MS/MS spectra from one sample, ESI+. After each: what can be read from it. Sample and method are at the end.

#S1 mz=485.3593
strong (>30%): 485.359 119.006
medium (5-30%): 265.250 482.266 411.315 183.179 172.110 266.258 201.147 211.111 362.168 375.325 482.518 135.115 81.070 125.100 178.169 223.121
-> Low-mass fragments fit 81.070 C6H9+. Observed at 579 s.

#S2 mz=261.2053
strong (>30%): 183.174 [C12H23O+] 95.085 [C7H11+]
medium (5-30%): 165.160 184.174 123.117 [C9H15+] 207.172 189.162 [C14H21+] 166.164 133.102 109.102 83.085 [C6H11+] 190.165 225.183 [C14H25O2+] 81.069 [C6H9+]
weak (<5%): 163.144 229.945
-> Ion formula probably C14H29O4+. This ion alone may not settle the call. Observed at 278 s.

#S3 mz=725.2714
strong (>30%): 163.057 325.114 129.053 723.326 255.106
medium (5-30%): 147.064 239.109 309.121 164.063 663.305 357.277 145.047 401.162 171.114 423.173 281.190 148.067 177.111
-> Mass differences fit C12H20O10 to 401.162. Observed at 321 s.

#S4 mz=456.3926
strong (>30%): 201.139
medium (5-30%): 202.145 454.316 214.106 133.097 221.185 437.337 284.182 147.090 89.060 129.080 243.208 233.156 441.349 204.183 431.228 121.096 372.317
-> Low-mass fragments fit 121.096 C4H13N2O2+, 89.060 C4H9O2+. Observed at 445 s.

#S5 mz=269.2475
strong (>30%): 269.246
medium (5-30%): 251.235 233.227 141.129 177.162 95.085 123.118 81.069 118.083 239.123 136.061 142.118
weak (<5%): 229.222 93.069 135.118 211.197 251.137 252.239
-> Likely formula C17H32O2 ([M+H]+, ion C17H33O2+). Observed at 402 s.

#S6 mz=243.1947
strong (>30%): 183.173 [C12H23O+] 95.085 [C7H11+] 109.098
medium (5-30%): 83.087 165.151 97.101 [C7H13+] 184.175 98.065 243.192 [C14H27O3+ (precursor)] 172.075 184.078 81.070 [C6H9+] 135.112 123.116 [C9H15+] 203.078 99.040 96.087 173.052
-> Likely formula C14H26O3 ([M+H]+, ion C14H27O3+). Observed at 278 s.

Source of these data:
Organism: Homo sapiens
Acquired on: maXis
Study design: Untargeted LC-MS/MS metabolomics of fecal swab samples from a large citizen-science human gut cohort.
Clinical group: healthy
Material: feces
Extract: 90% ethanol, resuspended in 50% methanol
Title: AmericanGut3K dataset
Tags: Fecal
